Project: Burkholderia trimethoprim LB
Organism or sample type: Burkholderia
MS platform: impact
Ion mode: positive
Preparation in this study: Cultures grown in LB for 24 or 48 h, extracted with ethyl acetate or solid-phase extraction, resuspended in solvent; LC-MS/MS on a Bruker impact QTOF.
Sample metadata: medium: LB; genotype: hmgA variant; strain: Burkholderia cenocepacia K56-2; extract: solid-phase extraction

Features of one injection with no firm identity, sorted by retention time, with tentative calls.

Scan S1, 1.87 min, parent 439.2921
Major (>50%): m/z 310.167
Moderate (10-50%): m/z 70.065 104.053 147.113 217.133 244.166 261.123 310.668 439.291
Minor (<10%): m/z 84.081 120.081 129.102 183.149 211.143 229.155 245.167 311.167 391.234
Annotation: Ion C22H39N4O5+, likely [M+H]+ of C22H38N4O5; structure open. Class: Polypeptides. This scan alone may not settle the call.
Fragment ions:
439.291 = C22H39N4O5+ precursor
391.234 = C20H31N4O4+ (C2H8O lost)
310.167 = C19H22N2O2+•
244.166 = C11H22N3O3+
229.155 = C11H21N2O3+
217.133 = C13H17N2O+
211.143 = C11H19N2O2+
147.113 = C6H15N2O2+
129.102 = C6H13N2O+
120.081 = C8H10N+
84.081 = C5H10N+
70.065 = C4H8N+

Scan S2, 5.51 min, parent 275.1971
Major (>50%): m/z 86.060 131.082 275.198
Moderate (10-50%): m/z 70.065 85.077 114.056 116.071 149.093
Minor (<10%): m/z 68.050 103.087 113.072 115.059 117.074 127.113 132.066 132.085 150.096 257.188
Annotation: Fragments with one fitting formula: 86.060 C4H8NO+, 85.077 C4H9N2+, 70.065 C4H8N+, 68.050 C4H6N+.

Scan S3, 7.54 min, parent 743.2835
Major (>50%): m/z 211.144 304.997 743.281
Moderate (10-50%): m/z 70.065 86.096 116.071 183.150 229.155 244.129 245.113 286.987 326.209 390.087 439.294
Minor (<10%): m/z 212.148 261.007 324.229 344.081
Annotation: Fragments with one fitting formula: 116.071 C5H10NO2+, 86.096 C5H12N+, 70.065 C4H8N+.

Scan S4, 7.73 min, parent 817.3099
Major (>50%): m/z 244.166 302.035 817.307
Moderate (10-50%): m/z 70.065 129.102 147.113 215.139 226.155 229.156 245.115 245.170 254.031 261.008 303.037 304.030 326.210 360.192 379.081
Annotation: Fragments with one fitting formula: 147.113 C6H15N2O2+, 129.102 C6H13N2O+, 70.065 C4H8N+.

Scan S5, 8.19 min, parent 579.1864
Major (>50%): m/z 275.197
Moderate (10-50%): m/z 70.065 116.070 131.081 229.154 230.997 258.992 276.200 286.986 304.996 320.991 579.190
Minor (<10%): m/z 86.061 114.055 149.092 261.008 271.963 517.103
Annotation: Fragments with one fitting formula: 149.092 C5H13N2O3+, 131.081 C5H11N2O2+, 116.070 C5H10NO2+, 114.055 C5H8NO2+, 70.065 C4H8N+.

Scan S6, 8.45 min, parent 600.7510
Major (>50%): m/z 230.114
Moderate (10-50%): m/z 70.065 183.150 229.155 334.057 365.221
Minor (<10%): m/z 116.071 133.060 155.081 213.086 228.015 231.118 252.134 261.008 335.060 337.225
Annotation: Fragments with one fitting formula: 155.081 C7H11N2O2+, 70.065 C4H8N+.

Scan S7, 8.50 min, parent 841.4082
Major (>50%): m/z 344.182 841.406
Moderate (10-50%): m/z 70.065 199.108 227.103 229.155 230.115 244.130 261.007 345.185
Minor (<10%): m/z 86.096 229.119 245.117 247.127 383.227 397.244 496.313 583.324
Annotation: Fragments with one fitting formula: 86.096 C5H12N+, 70.065 C4H8N+.

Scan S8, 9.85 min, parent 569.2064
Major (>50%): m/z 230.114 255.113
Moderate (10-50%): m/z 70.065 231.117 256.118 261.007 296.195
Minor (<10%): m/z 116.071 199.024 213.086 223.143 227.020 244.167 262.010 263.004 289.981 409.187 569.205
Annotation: Fragments with one fitting formula: 116.071 C5H10NO2+, 70.065 C4H8N+.

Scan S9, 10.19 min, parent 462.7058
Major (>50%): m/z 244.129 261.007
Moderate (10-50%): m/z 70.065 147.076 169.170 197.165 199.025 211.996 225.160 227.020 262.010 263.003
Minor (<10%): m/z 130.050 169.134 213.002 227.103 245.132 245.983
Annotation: Fragments with one fitting formula: 169.170 C10H21N2+, 169.134 C9H17N2O+, 147.076 C5H11N2O3+, 70.065 C4H8N+.

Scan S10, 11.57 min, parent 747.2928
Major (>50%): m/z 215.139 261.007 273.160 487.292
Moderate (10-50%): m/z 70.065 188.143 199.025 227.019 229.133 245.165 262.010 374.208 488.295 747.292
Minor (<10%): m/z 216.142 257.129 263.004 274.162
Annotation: Fragments with one fitting formula: 70.065 C4H8N+.

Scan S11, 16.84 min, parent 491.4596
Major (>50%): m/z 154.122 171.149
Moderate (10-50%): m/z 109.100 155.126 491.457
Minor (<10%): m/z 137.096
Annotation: Fragments with one fitting formula: 171.149 C9H19N2O+, 154.122 C9H16NO+. Tentative formulas, best first: C31H59N2O2+ (score 0.19, explains 74%).

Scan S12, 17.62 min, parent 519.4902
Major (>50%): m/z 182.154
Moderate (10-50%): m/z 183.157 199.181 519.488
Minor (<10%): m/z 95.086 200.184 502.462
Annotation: Tentative composition C33H63N2O2+.
Fragment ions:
519.488 = C33H63N2O2+ precursor
199.181 = C11H23N2O+
182.154 = C11H20NO+

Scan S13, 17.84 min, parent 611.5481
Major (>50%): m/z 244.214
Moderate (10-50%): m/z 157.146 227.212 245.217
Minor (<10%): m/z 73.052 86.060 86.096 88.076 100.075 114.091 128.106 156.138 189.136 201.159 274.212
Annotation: Fragments with one fitting formula: 114.091 C6H12NO+, 86.060 C4H8NO+.

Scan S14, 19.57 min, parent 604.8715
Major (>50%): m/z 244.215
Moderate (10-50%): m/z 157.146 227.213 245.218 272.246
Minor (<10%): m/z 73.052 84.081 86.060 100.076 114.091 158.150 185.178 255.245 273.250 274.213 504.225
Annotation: Fragments with one fitting formula: 114.091 C6H12NO+, 100.076 C5H10NO+, 86.060 C4H8NO+.

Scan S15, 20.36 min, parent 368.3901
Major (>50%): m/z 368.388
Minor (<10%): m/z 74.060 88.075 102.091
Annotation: Ion C24H50NO+, likely [M+H]+ of C24H49NO; structure open. Class: Fatty Acyls.
Fragment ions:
368.388 = C24H50NO+ precursor
102.091 = C5H12NO+
88.075 = C4H10NO+
74.060 = C3H8NO+
Structure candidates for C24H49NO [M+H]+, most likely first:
tetracosanamide, CCCCCCCCCCCCCCCCCCCCCCCC(N)=O, p=46%
none of these, p=54%

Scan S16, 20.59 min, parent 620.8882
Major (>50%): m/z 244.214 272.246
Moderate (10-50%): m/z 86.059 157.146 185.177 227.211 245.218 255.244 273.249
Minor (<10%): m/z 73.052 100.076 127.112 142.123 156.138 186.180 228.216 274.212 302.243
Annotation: Fragments with one fitting formula: 156.138 C9H18NO+, 142.123 C8H16NO+, 127.112 C8H15O+, 100.076 C5H10NO+.

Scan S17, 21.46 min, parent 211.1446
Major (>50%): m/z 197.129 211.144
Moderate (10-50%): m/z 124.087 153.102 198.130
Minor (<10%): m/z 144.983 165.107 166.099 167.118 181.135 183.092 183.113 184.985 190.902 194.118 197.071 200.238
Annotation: Ion C11H19N2O2+, likely [M+H]+ of C11H18N2O2; structure open.
Fragment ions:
211.144 = C11H19N2O2+ precursor
197.129 = C10H17N2O2+ (CH2 lost)
194.118 = C11H16NO2+ (NH3 lost)
183.113 = C9H15N2O2+ (C2H4 lost)
167.118 = C9H15N2O+ (C2H4O lost)
153.102 = C8H13N2O+ (C3H6O lost)
